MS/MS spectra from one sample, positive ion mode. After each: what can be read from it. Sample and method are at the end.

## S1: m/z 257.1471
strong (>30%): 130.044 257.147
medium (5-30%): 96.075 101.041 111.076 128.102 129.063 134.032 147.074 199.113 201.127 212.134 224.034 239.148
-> Ion formula probably C12H21N2O4+. A better scan would help confirm this. Much of the strong signal is not assigned to this ion. RT 2.5 min.

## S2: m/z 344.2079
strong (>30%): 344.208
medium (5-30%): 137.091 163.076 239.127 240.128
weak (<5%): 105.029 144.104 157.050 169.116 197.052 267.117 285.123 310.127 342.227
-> Ion formula C17H30NO6+; adduct and structure open. A better scan would help confirm this. RT 2.6 min.

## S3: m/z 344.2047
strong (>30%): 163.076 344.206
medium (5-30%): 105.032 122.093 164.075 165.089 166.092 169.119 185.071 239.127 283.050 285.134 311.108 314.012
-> Ion formula C17H30NO6+; adduct and structure open. A better scan would help confirm this. RT 2.6 min.

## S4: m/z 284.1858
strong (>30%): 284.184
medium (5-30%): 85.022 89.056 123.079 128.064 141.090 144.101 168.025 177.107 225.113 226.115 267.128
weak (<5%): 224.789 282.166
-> Ion formula probably C15H26NO4+. A better scan would help confirm this. RT 2.7 min.

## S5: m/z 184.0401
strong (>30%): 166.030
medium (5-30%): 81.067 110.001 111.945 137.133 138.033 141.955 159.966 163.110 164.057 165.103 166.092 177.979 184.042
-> Precursor loses H2O to 166.030, CH2O2 to 138.033. Candidate ion formulas, none certain: C6H11NNaO2S+ 0.11. RT 2.7 min.

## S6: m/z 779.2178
strong (>30%): 184.041 [C8H10NO2S+] 390.114
medium (5-30%): 166.030 391.111
weak (<5%): 157.076 185.053 194.022 207.077 259.167 344.137 412.105 456.256 627.159 751.979
-> Ion formula probably C36H39N6O10S2+. RT 2.7 min.
Ranked candidates for C18H19N3O5S [2M+H]+: cefprozil, CC=CC1=C(C(=O)O)N2C(=O)C(NC(=O)C(N)c3ccc(O)cc3)C2SC1, p=30%; none of these, p=70%

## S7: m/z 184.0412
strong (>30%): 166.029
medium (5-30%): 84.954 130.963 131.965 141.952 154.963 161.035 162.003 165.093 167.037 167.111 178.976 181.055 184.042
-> Ion formula probably C8H10NO2S+. A better scan would help confirm this. RT 2.7 min.

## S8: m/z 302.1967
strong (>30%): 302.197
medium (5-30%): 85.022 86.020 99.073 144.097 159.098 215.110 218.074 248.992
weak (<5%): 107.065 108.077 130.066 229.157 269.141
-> Ion formula probably C15H28NO5+. A better scan would help confirm this. RT 2.7 min.

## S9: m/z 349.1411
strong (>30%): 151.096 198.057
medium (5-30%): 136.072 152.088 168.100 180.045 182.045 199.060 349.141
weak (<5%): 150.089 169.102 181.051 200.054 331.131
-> Ion formula probably C20H22NaO4+. This ion alone may not settle the call. Much of the strong signal is not assigned to this ion. RT 2.7 min.

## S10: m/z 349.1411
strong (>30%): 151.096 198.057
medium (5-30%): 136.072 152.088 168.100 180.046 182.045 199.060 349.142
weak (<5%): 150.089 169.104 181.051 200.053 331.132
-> Ion formula probably C20H22NaO4+. This ion alone may not settle the call. Much of the strong signal is not assigned to this ion. RT 2.7 min.

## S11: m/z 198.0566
strong (>30%): 180.047 [C9H10NOS+ (H2O lost)] 198.057 [C9H12NO2S+ (precursor)]
medium (5-30%): 139.055 165.021 166.064 167.076 181.059
weak (<5%): 136.017 136.057 152.018 153.090 156.031 156.099 184.027
-> C9H12NO2S+; most likely C9H11NO2S as [M+H]+. No structure assigned. A better scan would help confirm this. RT 2.8 min.

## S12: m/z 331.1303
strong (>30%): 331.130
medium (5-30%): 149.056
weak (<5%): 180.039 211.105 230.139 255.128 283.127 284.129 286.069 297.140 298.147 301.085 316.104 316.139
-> Precursor loses H2S to 297.140, CH4S to 283.127. RT 2.8 min.

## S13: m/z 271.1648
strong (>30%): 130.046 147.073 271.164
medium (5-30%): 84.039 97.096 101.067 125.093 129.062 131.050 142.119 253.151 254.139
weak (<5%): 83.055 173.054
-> Ion formula C13H23N2O4+; adduct and structure open. A better scan would help confirm this. Much of the strong signal is not assigned to this ion. RT 2.8 min.

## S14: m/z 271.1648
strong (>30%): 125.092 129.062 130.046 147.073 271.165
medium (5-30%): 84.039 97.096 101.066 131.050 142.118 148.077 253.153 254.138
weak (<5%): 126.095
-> Ion formula C13H23N2O4+; adduct and structure open. A better scan would help confirm this. Much of the strong signal is not assigned to this ion. RT 2.8 min.

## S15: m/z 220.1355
strong (>30%): 203.109 [C10H19O2S+ (NH3 lost)]
medium (5-30%): 125.092 132.964 143.106 [C8H15O2+ (C2H7NS lost)] 204.115 216.972 220.134 [C10H22NO2S+ (precursor)]
weak (<5%): 108.085 126.105 133.094 145.096 154.930 207.080 208.020
-> Ion formula probably C10H22NO2S+. This ion alone may not settle the call. RT 2.8 min.

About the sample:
Organism or sample type: Homo sapiens
Acquired on: maXis
This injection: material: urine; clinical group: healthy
Dataset: DrugMetabolism
Repository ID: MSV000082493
